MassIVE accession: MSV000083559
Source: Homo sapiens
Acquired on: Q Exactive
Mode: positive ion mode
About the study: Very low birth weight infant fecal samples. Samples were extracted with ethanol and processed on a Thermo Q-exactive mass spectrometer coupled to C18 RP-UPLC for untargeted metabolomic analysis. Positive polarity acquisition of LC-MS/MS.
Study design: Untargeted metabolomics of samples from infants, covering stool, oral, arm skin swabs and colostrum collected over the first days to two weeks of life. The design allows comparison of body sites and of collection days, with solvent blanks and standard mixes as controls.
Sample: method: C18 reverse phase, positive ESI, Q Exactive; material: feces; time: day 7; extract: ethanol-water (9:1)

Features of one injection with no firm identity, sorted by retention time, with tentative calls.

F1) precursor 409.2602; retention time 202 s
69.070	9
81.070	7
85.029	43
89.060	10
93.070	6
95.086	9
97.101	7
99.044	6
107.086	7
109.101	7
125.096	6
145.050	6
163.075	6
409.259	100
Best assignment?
Formula candidates: C24H33N4O2+ (score 0.11, explains 91%). Fragments with one fitting formula: 109.101 C8H13+, 107.086 C8H11+, 97.101 C7H13+, 95.086 C7H11+, 89.060 C4H9O2+, 85.029 C4H5O2+, 81.070 C6H9+, 69.070 C5H9+. Possible markers: 89.060 (polyethylene glycol unit).

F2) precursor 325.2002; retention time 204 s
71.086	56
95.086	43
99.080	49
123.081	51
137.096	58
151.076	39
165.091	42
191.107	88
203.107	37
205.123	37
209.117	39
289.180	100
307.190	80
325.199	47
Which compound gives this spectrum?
Fragment formulas: 307.190 C18H27O4+, 289.180 C18H25O3+, 191.107 C12H15O2+, 137.096 C9H13O+. A weak lead: FA 18:4;O3, C18H28O5, [M+H]+. Estimated probability 0.57.

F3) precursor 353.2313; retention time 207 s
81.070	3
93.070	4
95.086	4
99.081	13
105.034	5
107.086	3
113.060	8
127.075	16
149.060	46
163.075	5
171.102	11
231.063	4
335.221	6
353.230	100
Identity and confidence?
Assigned ions: 335.221 C18H32NaO4+, 171.102 C9H15O3+, 149.060 C9H9O2+, 127.075 C7H11O2+, 113.060 C6H9O2+, 99.081 C6H11O+. Ion formula probably C18H34NaO5+. Estimated probability 0.79.

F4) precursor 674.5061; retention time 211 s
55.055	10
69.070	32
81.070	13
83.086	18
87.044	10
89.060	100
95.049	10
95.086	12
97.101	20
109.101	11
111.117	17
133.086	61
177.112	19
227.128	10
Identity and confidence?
Main product ions: 177.112 C8H17O4+, 133.086 C6H13O3+, 97.101 C7H13+, 89.060 C4H9O2+, 83.086 C6H11+, 69.070 C5H9+. [M+NH4]+ of C33H68O12; a weak lead is CCCCCCCCCCCOCCOCCOCCOCCOCCOCCOCCOCCOCCOCCOCCO or something close to it. Estimated probability 0.52.

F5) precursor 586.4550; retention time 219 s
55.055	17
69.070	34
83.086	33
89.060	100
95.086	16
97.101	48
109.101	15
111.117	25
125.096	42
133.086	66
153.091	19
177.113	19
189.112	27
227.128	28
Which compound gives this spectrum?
[M+NH4]+ of C29H60O10; a weak lead is CCCCCCCCCCCOCCOCCOCCOCCOCCOCCOCCOCCOCCO or something close to it. A better scan would help confirm this. Estimated probability 0.51.
Candidates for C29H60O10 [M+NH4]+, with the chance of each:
CCCCCCCCCCCC(O)COCCOCCOCCOCCOCCOCCOCCOCCO (in silico), p=9%
CCCCCCCCCCCOCCOCCOCCOCCOCCOCCOCCOCCOCCO, p=4%
not listed, p=87%

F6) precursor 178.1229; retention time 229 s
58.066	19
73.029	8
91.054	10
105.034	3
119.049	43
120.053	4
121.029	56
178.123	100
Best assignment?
Fragments: 119.049 C8H7O+, 105.034 C7H5O+, 91.054 C7H7+, 58.066 C3H8N+. Composition C11H16NO+; not identified further. Estimated probability 1.00.
Candidates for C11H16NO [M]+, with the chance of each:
trimethyl(phenacyl)azanium, C[N+](C)(C)CC(=O)c1ccccc1, p=38%
(2-formylphenyl)methyl-trimethylazanium, C[N+](C)(C)Cc1ccccc1C=O, p=6%
(3-formylphenyl)methyl-trimethylazanium, C[N+](C)(C)Cc1cccc(C=O)c1, p=5%
not listed, p=51%

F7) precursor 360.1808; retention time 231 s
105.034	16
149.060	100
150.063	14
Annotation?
Main product ions: 149.060 C9H9O2+, 105.034 C7H5O+. Ion formula probably C20H26NO5+. Estimated probability 0.53.

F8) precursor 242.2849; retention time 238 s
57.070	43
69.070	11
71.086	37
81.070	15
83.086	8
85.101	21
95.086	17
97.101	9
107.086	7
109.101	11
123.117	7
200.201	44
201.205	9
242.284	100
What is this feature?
Composition C16H36N+; not identified further. A better scan would help confirm this.
